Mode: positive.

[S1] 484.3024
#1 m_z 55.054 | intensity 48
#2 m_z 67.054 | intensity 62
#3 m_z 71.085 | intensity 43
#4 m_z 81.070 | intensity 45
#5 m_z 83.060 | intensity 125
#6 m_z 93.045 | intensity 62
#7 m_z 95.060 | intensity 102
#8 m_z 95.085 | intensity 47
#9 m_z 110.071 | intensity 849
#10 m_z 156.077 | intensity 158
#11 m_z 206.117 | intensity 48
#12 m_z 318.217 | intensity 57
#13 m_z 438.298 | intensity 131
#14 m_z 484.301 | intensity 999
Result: Tentative composition C24H42N3O7+. Likely class: Carboxylic acids and derivatives. This scan alone may not settle the call. Retention time: 4.6 min.
Fragment ions: 55.054: C4H7+; 67.054: C5H7+; 71.085: C5H11+; 81.070: C6H9+; 83.060: C4H7N2+; 93.045: C5H5N2+; 95.060: C5H7N2+; 95.085: C7H11+; 110.071: C5H8N3+; 156.077: C6H10N3O2+; 206.117: C12H16NO2+; 318.217: C18H28N3O2+; 484.301: C24H42N3O7+ precursor

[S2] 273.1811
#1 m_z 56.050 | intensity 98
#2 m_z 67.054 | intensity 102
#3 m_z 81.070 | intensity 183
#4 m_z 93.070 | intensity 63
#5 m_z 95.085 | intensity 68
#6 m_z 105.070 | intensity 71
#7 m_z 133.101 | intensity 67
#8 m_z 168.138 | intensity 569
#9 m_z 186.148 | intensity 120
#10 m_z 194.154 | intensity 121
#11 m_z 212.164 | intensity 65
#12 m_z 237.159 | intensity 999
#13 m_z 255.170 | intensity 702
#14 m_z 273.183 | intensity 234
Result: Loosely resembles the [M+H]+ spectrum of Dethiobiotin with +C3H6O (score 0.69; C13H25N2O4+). Formula candidates: C13H25N2O4+, score 0.86. The first would be C13H24N2O4 as [M+H]+. Assuming C13H25N2O4+: fragment formulas: 255.170 C13H23N2O3+, 237.159 C13H21N2O2+, 212.164 C12H22NO2+, 194.154 C12H20NO+, 186.148 C10H20NO2+, 168.138 C10H18NO+, 133.101 C10H13+, 105.070 C8H9+, 95.085 C7H11+, 93.070 C7H9+, 81.070 C6H9+, 67.054 C5H7+, 56.050 C3H6N+. Mass differences fit H2O to 255.170, 2 H2O to 237.159. Retention time: 4.6 min.

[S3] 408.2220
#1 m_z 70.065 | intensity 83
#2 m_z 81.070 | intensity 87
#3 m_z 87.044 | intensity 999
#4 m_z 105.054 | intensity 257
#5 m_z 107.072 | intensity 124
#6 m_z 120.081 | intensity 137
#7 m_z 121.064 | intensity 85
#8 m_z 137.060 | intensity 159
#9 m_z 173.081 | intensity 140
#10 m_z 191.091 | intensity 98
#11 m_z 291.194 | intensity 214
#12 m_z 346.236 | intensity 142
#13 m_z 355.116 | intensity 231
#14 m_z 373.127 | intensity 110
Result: Formula candidates: C18H34NO9+, score 0.42; C19H38NO4S2+, score 0.09. Fragments with one fitting formula: 137.060 C8H9O2+, 121.064 C8H9O+, 120.081 C8H10N+, 105.054 C4H9O3+, 87.044 C4H7O2+, 81.070 C6H9+, 70.065 C4H8N+. Retention time: 4.6 min.

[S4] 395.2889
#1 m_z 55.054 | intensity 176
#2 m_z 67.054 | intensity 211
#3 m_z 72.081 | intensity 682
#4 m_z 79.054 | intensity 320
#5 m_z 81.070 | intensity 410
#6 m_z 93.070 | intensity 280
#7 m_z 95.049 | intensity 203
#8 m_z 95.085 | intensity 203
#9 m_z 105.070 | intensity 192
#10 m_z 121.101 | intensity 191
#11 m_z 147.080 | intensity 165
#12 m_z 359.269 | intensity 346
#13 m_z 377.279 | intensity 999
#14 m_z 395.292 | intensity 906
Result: C22H39N2O4+; most likely C22H38N2O4 as [M+H]+. No structure assigned. This scan alone may not settle the call. Retention time: 4.6 min.
Fragment ions: 55.054: C4H7+; 67.054: C5H7+; 72.081: C4H10N+; 79.054: C6H7+; 81.070: C6H9+; 93.070: C7H9+; 95.049: C6H7O+; 95.085: C7H11+; 105.070: C8H9+; 121.101: C9H13+; 147.080: C10H11O+; 359.269: C22H35N2O2+ (loss of 2 H2O); 377.279: C22H37N2O3+ (loss of H2O); 395.292: C22H39N2O4+ precursor

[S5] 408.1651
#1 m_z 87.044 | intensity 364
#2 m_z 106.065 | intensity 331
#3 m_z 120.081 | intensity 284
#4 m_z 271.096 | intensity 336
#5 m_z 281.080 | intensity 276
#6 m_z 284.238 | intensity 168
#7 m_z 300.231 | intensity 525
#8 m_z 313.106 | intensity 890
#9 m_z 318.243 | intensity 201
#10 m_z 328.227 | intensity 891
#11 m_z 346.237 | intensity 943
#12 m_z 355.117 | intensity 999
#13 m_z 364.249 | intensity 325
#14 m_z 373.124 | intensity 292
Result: Tentative composition C20H26NO8+. Retention time: 4.7 min.
Fragment ions: 87.044: C4H7O2+; 271.096: C16H15O4+; 281.080: C17H13O4+; 313.106: C18H17O5+ (loss of C2H9NO3); 355.117: C20H19O6+ (loss of 2 H2O + NH3)

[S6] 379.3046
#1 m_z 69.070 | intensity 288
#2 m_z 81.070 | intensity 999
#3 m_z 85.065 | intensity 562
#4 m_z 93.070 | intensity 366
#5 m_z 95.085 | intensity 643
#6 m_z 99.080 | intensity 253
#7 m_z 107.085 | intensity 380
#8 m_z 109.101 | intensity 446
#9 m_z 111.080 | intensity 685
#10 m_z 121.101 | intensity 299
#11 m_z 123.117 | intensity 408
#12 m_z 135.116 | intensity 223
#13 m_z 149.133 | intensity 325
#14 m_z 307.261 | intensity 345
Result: Fragments with one fitting formula: 135.116 C10H15+, 123.117 C9H15+, 121.101 C9H13+, 111.080 C7H11O+, 109.101 C8H13+, 107.085 C8H11+, 99.080 C6H11O+, 95.085 C7H11+, 93.070 C7H9+, 85.065 C5H9O+, 81.070 C6H9+, 69.070 C5H9+. Retention time: 4.7 min.

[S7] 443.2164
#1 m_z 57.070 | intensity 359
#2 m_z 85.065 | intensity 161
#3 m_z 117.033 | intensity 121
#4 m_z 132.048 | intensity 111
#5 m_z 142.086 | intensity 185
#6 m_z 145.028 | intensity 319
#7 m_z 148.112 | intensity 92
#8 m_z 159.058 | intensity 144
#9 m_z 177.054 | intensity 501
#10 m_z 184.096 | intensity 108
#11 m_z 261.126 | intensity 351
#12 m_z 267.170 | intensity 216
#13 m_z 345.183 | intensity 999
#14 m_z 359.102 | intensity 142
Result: Ion formula C24H31N2O6+; adduct and structure open. Likely class: Cinnamic acids and derivatives. Retention time: 4.7 min.
Fragment ions: 57.070: C4H9+; 85.065: C5H9O+; 117.033: C8H5O+; 142.086: C7H12NO2+; 145.028: C9H5O2+; 148.112: C10H14N+; 177.054: C10H9O3+; 184.096: C9H14NO3+; 261.126: C19H17O+; 267.170: C14H23N2O3+

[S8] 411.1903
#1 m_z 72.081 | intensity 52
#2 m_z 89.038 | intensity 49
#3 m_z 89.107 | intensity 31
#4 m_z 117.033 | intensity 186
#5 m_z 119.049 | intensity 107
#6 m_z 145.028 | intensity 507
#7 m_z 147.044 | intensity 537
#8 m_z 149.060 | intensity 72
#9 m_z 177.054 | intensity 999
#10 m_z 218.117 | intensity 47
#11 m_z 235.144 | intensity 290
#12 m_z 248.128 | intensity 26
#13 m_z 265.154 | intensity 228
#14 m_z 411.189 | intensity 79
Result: [M+H]+ of C23H26N2O5, probably COc1cc(C=CC(=O)NCCCCNC(=O)C=Cc2ccc(O)cc2)ccc1O. Likely class: Cinnamic acids and derivatives. Retention time: 4.7 min.
Possible structures for C23H26N2O5 [M+H]+ (probability): COc1cc(C=CC(=O)NCCCCNC(=O)C=Cc2ccc(O)cc2)ccc1O 73%; Coumaroyl feruloylputrescine, COc1cc(C=CC(=O)N(CCCCN)C(=O)C=Cc2ccc(O)cc2)ccc1O 4%; not listed 23%
Fragment ions: 72.081: C4H10N+; 89.038: C7H5+; 117.033: C8H5O+; 119.049: C8H7O+ from *C=Cc1ccc(O)cc1; 145.028: C9H5O2+; 147.044: C9H7O2+ coumaroyl acylium; 149.060: C9H9O2+; 177.054: C10H9O3+ feruloyl acylium; 218.117: C13H16NO2+ from *CCCCNC(=O)C=Cc1ccc(O)cc1; 235.144: C13H19N2O2+ from *NCCCCNC(=O)C=Cc1ccc(O)cc1; 265.154: C14H21N2O3+; 411.189: C23H27N2O5+ precursor

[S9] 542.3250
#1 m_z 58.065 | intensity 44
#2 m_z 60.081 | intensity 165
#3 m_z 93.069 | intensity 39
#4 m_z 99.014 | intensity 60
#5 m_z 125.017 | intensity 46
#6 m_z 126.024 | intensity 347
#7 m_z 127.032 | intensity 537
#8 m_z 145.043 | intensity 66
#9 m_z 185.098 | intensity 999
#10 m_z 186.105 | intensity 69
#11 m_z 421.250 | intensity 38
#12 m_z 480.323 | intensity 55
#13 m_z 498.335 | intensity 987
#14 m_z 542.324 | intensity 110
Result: Mass differences fit CO2 to 498.335. Fragments with one fitting formula: 60.081 C3H10N+. Retention time: 4.7 min.

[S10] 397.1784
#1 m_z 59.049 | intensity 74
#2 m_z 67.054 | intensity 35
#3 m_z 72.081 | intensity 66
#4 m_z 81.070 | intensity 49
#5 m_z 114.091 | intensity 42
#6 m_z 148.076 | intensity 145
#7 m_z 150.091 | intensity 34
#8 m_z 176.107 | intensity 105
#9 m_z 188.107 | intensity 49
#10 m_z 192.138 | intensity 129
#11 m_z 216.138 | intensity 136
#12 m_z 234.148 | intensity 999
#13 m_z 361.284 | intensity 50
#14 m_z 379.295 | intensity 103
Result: Tentative composition C19H29N2O5S+. Retention time: 4.7 min.
Fragment ions: 59.049: C3H7O+; 72.081: C4H10N+; 81.070: C6H9+; 114.091: C6H12NO+; 148.076: C9H10NO+; 176.107: C11H14NO+; 188.107: C12H14NO+; 192.138: C12H18NO+; 216.138: C14H18NO+; 234.148: C14H20NO2+

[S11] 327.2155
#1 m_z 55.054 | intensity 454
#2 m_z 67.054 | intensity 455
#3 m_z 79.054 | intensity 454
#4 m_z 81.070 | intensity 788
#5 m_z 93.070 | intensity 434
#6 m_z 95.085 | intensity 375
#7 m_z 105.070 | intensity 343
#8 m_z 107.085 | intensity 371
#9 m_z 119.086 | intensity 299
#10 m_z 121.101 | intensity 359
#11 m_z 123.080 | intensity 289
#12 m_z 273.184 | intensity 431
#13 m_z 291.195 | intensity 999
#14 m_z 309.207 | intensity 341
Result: Mass differences fit 2 H2O to 291.195, 3 H2O to 273.184. Fragments with one fitting formula: 123.080 C8H11O+, 121.101 C9H13+, 119.086 C9H11+, 107.085 C8H11+, 105.070 C8H9+, 95.085 C7H11+, 93.070 C7H9+, 81.070 C6H9+, 79.054 C6H7+, 67.054 C5H7+, 55.054 C4H7+. Retention time: 4.7 min.

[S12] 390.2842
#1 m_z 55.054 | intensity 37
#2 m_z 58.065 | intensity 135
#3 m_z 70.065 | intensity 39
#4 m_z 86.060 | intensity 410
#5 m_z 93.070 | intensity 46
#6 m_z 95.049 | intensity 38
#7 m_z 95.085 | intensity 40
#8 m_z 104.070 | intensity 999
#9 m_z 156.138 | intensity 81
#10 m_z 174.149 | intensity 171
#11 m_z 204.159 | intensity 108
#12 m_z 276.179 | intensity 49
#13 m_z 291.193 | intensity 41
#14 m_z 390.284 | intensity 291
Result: Tentative composition C20H40NO6+. This scan alone may not settle the call. Retention time: 4.8 min.
Fragment ions: 58.065: C3H8N+; 86.060: C4H8NO+; 93.070: C7H9+; 104.070: C4H10NO2+; 156.138: C9H18NO+; 174.149: C9H20NO2+; 204.159: C10H22NO3+; 276.179: C13H26NO5+; 390.284: C20H40NO6+ precursor

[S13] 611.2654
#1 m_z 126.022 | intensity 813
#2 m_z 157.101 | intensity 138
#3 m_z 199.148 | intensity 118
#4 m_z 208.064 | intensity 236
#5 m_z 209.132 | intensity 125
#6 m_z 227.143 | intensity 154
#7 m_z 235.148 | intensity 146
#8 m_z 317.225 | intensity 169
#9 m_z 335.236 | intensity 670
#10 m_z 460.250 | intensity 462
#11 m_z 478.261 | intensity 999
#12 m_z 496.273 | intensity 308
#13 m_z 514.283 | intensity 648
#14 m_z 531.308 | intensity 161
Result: C26H47N2O10S2+; most likely C26H43NO10S2 as [M+NH4]+. No structure assigned. Retention time: 4.8 min.
Possible structures for C26H43NO10S2 [M+NH4]+ (probability): CC(CCC(=O)NCCS(=O)(=O)O)C1CCC2C3C(=O)CC4CC(OS(=O)(=O)O)CCC4(C)C3CC(O)C12C (in silico) 6%; CC(CCC(=O)NCCS(=O)(=O)O)C1CCC2C3C(OS(=O)(=O)O)CC4CC(=O)CCC4(C)C3CC(O)C12C (in silico) 4%; not listed 90%
Fragment ions: 126.022: C2H8NO3S+; 157.101: C12H13+; 199.148: C15H19+; 208.064: C7H14NO4S+; 227.143: C16H19O+; 514.283: C26H44NO7S+ (loss of H3NO3S); 531.308: C26H47N2O7S+ (loss of SO3)

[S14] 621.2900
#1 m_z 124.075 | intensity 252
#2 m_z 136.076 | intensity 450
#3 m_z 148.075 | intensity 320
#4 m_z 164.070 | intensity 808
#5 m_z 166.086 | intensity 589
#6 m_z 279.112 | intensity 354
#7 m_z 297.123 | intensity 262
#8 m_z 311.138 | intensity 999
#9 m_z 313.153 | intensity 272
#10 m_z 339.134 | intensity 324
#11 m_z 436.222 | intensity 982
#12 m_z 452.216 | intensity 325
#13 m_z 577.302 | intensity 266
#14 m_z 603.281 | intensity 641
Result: C33H41N4O8+; most likely C33H40N4O8 as [M+H]+. No structure assigned. Retention time: 4.8 min.
Fragment ions: 124.075: C7H10NO+; 136.076: C8H10NO+; 148.075: C9H10NO+; 164.070: C9H10NO2+; 166.086: C9H12NO2+; 279.112: C17H15N2O2+; 297.123: C17H17N2O3+; 311.138: C18H19N2O3+; 313.153: C18H21N2O3+; 339.134: C19H19N2O4+; 436.222: C25H30N3O4+; 452.216: C25H30N3O5+; 577.302: C32H41N4O6+ (loss of CO2); 603.281: C33H39N4O7+ (loss of H2O)

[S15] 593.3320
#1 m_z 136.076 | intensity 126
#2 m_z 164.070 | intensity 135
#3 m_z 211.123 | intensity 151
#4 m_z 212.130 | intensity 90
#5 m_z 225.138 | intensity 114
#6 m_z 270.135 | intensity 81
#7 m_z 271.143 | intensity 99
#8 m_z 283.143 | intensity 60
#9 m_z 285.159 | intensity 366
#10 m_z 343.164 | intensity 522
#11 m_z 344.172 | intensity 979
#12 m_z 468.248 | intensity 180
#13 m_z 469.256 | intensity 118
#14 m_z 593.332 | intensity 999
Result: C33H45N4O6+; most likely C33H44N4O6 as [M+H]+. No structure assigned. Likely class: Tetrapyrroles and derivatives. Retention time: 4.8 min.
Possible structures for C33H44N4O6 [M+H]+ (probability): CCC1=C(C)C(CC2=NC(=Cc3[nH]c(CC4NC(=O)C(C)C4CC)c(C)c3CCC(=O)O)C(CCC(=O)O)=C2C)NC1=O (in silico) 17%; not listed 83%
Fragment ions: 136.076: C8H10NO+; 164.070: C9H10NO2+; 211.123: C14H15N2+; 225.138: C15H17N2+; 271.143: C16H19N2O2+; 283.143: C17H19N2O2+; 285.159: C17H21N2O2+; 343.164: C19H23N2O4+; 344.172: C19H24N2O4+•; 468.248: C26H34N3O5+; 593.332: C33H45N4O6+ precursor

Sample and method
Source: Mus musculus
Instrument: Q Exactive
Study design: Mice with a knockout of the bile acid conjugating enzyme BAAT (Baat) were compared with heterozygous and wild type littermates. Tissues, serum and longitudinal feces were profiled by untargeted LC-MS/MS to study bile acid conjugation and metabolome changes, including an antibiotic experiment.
Extract: 70% methanol
Material: feces
Genotype: heterozygous Baat knockout
Project: BAAT knockout mouse metabolome
Tags: Mouse, bile acid, BAAT
